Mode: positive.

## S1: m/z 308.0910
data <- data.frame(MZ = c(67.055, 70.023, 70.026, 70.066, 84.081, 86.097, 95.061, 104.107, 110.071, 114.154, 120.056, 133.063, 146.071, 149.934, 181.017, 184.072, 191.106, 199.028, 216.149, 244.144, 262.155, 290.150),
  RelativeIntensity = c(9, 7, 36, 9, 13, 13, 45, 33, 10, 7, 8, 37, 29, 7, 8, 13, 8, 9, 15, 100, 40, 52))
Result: Fragments with one fitting formula: 104.107 C5H14NO+, 95.061 C5H7N2+, 86.097 C5H12N+, 84.081 C5H10N+, 70.066 C4H8N+, 67.055 C5H7+. Possible markers: 104.107 (choline). Retention time: 2.9 min.

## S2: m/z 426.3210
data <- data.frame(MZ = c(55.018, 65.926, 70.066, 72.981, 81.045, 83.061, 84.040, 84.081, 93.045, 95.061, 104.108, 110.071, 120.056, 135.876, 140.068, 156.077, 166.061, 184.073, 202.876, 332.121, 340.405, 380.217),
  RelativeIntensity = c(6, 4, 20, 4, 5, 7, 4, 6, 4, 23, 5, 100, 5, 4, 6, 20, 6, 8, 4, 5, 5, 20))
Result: Fragments with one fitting formula: 95.061 C5H7N2+, 84.081 C5H10N+, 83.061 C4H7N2+, 70.066 C4H8N+, 55.018 C3H3O+. Possible markers: 70.066 (proline immonium). Retention time: 2.9 min.

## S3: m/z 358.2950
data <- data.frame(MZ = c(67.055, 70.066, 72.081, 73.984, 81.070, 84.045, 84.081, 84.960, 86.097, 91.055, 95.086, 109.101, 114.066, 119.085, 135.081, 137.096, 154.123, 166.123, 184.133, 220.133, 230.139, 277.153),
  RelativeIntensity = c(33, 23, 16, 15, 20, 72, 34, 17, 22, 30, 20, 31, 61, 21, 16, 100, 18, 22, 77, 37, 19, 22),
  ion = c("C5H7+", "C4H8N+", "C4H10N+", NA, "C6H9+", "C4H6NO+", "C5H10N+", NA, "C5H12N+", "C7H7+", "C7H11+", "C8H13+", NA, "C9H11+", "C9H11O+", "C9H13O+", "C9H16NO+", "C10H16NO+", "C10H18NO2+", NA, "C11H20NO4+", NA))
Result: Ion formula probably C20H40NO4+. (p = 0.84). Retention time: 2.9 min.

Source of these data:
Organism or sample type: Papio
Mass spectrometer: Q Exactive
Preparation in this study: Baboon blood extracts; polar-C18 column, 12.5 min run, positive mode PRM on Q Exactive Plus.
Material: blood
Method: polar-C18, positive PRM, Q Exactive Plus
Data set: Massive UTEP BB Pos PRM 04192019
